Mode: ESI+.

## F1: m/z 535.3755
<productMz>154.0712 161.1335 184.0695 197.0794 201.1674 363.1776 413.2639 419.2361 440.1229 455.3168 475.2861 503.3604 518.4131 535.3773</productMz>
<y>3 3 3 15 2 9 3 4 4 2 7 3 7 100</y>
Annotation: Fragments with one fitting formula: 161.1335 C12H17+. Retention 570 s.

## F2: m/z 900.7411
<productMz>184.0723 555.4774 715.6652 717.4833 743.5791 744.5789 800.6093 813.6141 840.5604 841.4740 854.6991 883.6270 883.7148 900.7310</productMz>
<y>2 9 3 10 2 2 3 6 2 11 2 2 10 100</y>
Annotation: Ion formula C59H98NO5+; adduct and structure open. This scan alone may not settle the call. Retention 577 s.

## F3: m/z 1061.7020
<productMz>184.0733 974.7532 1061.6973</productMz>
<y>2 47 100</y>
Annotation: Ion formula probably C69H98KO6+. Retention 581 s.

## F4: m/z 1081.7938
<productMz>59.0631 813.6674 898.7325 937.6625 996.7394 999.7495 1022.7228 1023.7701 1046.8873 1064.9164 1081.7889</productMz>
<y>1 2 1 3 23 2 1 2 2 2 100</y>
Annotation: Ion formula probably C71H105N2O6+. This ion alone may not settle the call. (p = 0.62). Retention 582 s.
Peak assignments: 1081.7889: precursor; 1022.7228: C68H96NO6+; 996.7394: C67H98NO5+; 937.6625: C63H87NO5+•; 898.7325: C59H96NO5+

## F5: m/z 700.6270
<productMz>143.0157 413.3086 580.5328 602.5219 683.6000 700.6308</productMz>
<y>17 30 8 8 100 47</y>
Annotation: [M+NH4]+ of C42H82O4S; a weak lead is octadecyl 3-(3-octadecoxy-3-oxopropyl)sulfanylpropanoate, CCCCCCCCCCCCCCCCCCOC(=O)CCSCCC(=O)OCCCCCCCCCCCCCCCCCC or something close to it. (p = 0.52). Retention 598 s.
Chance of each structure for C42H82O4S [M+NH4]+: octadecyl 3-(3-octadecoxy-3-oxopropyl)sulfanylpropanoate, CCCCCCCCCCCCCCCCCCOC(=O)CCSCCC(=O)OCCCCCCCCCCCCCCCCCC, p=52%; CC(C)CCCCCCCCCCCCCCCOC(=O)CCSCCC(=O)OCCCCCCCCCCCCCCCC(C)C, p=11%; something else, p=37%
Peak assignments: 700.6308: precursor; 683.6000: C42H83O4S+; 602.5219: C35H72NO4S+; 580.5328: C36H70NO4+; 143.0157: C6H7O2S+

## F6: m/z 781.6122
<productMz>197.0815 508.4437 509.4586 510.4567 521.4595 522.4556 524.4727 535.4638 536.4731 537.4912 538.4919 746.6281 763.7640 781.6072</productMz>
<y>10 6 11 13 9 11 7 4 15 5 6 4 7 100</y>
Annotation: No confident match or formula. Retention 598 s.

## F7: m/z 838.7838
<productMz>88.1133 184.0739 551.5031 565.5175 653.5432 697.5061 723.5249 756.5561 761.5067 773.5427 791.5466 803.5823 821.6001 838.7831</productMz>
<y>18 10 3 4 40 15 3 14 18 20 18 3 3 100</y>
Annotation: Ion formula probably C52H104NO6+. This scan alone may not settle the call. Retention 601 s.

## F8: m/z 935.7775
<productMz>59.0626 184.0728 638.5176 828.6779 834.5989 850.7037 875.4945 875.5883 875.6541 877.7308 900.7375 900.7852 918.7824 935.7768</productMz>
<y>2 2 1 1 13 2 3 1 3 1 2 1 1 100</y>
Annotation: Ion formula probably C59H103N2O6+. This ion alone may not settle the call. Retention 604 s.

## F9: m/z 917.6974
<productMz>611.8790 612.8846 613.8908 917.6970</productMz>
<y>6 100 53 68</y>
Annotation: Ion formula C57H98KO6+; adduct and structure open. This ion alone may not settle the call. Retention 616 s.

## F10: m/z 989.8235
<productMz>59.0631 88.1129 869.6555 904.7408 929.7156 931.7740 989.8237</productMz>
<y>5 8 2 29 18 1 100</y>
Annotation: Ion formula probably C63H109N2O6+. This ion alone may not settle the call. (p = 0.76). Retention 620 s.
Peak assignments: 989.8237: precursor; 931.7740: C61H103O6+; 904.7408: C58H98NO6+; 88.1129: C5H14N+

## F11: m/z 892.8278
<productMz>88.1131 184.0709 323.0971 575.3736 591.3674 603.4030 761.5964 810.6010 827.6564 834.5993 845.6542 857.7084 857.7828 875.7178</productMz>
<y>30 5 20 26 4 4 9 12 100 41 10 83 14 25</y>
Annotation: Ion formula probably C56H110NO6+. This scan alone may not settle the call. Retention 622 s.

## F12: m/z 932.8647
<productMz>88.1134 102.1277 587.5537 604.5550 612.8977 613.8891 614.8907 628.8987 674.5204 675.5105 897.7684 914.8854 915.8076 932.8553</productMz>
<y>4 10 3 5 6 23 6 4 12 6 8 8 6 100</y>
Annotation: Ion formula probably C59H114NO6+. Retention 625 s.

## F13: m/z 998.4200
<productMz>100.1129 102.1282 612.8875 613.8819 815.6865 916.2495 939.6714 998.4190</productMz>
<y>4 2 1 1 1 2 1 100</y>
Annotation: Fragments with one fitting formula: 102.1282 C6H16N+, 100.1129 C6H14N+. Retention 627 s.

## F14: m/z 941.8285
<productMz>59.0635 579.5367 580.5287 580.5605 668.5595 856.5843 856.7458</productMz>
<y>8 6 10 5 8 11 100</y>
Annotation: Ion formula probably C59H109N2O6+. This ion alone may not settle the call. (p = 0.85). Retention 630 s.
Peak assignments: 856.7458: C54H98NO6+; 668.5595: C43H74NO4+; 580.5287: C36H70NO4+; 579.5367: C37H71O4+

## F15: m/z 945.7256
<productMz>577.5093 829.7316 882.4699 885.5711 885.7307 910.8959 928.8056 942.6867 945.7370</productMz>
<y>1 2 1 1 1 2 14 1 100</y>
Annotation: Ion formula probably C59H102KO6+. This ion alone may not settle the call. Retention 632 s.

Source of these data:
Organism or sample type: Mus musculus
Genotype: db/m
Health: control
Enos background: +/+
Material: retina
Title: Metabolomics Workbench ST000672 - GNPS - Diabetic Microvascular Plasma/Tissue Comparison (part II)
